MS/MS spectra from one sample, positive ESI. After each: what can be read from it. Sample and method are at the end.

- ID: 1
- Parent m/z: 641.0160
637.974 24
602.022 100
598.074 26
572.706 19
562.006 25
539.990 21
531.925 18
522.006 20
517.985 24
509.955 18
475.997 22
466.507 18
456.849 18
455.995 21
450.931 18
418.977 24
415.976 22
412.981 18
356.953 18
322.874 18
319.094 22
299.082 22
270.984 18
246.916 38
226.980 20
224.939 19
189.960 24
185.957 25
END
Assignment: Reads as inorganic or metal-containing ion. Estimated probability 0.65. It comes off at 1.8 min.

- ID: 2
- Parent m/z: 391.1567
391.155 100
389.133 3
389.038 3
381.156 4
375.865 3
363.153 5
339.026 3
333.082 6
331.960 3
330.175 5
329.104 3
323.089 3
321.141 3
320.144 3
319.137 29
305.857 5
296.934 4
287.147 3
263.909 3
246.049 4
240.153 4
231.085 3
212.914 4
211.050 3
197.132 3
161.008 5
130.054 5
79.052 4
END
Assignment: Ion formula probably C22H20FN4O2+. A better scan would help confirm this. It comes off at 2.7 min.

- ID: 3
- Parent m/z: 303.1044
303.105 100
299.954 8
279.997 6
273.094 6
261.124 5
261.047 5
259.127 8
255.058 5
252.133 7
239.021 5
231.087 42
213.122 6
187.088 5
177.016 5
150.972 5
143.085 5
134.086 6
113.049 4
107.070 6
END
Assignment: Losses from the precursor: CH2O to 273.094. By mass alone: 143.085 C11H11+, 107.070 C4H11O3+. It comes off at 2.3 min.

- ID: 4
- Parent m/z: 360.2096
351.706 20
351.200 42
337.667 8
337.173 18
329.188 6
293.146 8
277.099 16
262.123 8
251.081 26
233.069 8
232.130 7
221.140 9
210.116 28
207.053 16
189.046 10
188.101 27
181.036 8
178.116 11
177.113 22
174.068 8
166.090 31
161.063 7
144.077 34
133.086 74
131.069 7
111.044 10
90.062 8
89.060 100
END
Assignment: By mass alone: 89.060 C4H9O2+. It comes off at 3.1 min.

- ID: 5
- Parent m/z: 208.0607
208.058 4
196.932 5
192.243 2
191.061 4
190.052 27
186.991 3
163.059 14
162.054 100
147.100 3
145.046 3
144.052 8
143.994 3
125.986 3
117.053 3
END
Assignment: C10H10NO4+; most likely C10H9NO4 as [M+H]+. No structure assigned. A better scan would help confirm this. Estimated probability 0.92. It comes off at 2.1 min.

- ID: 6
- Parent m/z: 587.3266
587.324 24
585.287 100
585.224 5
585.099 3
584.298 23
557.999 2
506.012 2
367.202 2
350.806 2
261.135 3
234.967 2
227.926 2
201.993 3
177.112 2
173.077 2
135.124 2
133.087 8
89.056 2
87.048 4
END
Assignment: Ion formula probably C26H51O14+. A better scan would help confirm this. Much of the strong signal is not assigned to this ion. It comes off at 2.9 min.

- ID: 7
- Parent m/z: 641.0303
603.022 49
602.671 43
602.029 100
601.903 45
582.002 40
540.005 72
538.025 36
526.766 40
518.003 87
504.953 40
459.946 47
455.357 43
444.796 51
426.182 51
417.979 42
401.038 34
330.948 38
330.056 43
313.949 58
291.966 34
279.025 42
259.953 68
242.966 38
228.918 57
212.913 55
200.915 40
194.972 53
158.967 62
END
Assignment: Reads as inorganic or metal-containing ion. Estimated probability 0.65. It comes off at 1.8 min.

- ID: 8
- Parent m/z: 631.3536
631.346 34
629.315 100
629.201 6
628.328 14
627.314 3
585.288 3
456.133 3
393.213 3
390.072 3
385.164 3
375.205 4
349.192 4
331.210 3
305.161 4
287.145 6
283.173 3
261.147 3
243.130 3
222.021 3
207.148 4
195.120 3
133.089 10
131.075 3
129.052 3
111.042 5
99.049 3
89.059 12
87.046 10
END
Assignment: Ion formula probably C28H55O15+. A better scan would help confirm this. It comes off at 3.0 min.

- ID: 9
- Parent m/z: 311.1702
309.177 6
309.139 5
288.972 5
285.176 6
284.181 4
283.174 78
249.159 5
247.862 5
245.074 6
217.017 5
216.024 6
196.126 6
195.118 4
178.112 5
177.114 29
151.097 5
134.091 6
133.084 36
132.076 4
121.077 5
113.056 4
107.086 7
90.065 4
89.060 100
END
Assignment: Tentatively COC(=O)COCCOCCOCCOCCOCCO (C13H26O8, [M+H]+). A better scan would help confirm this. Estimated probability 0.54. It comes off at 2.5 min.
Candidates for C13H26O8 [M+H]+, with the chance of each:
COC(=O)COCCOCCOCCOCCOCCO 0.54
other 0.46

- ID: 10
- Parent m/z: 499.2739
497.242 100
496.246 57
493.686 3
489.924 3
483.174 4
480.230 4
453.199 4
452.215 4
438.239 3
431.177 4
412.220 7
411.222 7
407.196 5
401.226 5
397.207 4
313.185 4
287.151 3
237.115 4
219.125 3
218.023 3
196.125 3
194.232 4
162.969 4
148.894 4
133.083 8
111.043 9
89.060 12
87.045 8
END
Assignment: Ion formula probably C22H43O12+. A better scan would help confirm this. Much of the strong signal is not assigned to this ion. It comes off at 2.7 min.

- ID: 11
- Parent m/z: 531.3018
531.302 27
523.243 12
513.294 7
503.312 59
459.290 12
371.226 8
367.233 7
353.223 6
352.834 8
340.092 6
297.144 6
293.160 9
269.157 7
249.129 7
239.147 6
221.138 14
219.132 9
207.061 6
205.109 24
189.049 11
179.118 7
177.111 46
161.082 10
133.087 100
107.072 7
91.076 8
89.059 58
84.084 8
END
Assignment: Peaks explained: 371.226 C16H35O9+, 293.160 C13H25O7+, 221.138 C10H21O5+, 89.059 C4H9O2+. Ion formula probably C23H47O13+. It comes off at 3.1 min.

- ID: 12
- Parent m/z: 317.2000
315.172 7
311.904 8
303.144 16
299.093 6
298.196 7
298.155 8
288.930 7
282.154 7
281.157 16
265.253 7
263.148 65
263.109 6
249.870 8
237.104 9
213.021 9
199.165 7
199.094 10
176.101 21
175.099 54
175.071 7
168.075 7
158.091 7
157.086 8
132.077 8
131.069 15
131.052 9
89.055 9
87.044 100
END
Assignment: By mass alone: 158.091 C6H12N3O2+, 87.044 C4H7O2+. It comes off at 2.0 min.

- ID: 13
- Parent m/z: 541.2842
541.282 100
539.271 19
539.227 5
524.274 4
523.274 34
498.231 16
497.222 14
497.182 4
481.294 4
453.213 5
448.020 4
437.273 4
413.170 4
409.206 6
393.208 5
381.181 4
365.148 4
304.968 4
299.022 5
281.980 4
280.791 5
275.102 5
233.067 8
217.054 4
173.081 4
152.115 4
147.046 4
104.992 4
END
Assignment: Candidate ion formulas, none certain: C29H41N4O4S+ (76% of fragment height). Losses from the precursor: H2O to 523.274. It comes off at 2.7 min.

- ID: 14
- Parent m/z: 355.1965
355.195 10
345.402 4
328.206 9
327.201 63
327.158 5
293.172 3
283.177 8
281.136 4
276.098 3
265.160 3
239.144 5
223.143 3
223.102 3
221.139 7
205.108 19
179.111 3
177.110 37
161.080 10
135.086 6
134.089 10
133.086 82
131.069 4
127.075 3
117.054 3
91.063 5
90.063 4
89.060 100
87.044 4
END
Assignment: Main product ions: 327.201 C14H31O8+, 205.108 C9H17O5+, 89.060 C4H9O2+. C15H31O9+; most likely C15H30O9 as [M+H]+. No structure assigned. Estimated probability 0.79. It comes off at 2.7 min.
Candidates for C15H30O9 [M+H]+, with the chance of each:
O=COCCOCCOCCOCCOCCOCCOCCO (in silico) 0.19
other 0.81

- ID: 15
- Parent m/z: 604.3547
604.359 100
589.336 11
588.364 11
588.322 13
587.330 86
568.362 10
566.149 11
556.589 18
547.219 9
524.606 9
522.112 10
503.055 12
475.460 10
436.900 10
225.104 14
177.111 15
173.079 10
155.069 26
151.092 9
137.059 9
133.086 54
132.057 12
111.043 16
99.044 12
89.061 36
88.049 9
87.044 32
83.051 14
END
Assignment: By mass alone: 99.044 C5H7O2+, 87.044 C4H7O2+. It comes off at 2.9 min.

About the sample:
Source: Homo sapiens
Acquired on: maXis impact HD
Study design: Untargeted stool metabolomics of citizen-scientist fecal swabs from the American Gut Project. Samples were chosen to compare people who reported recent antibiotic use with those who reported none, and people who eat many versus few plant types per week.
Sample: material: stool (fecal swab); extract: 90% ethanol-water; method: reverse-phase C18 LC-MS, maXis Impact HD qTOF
Dataset: American Gut Phase 1 - Metabolomics
Tags: human, stool, fecal, metabolome
MassIVE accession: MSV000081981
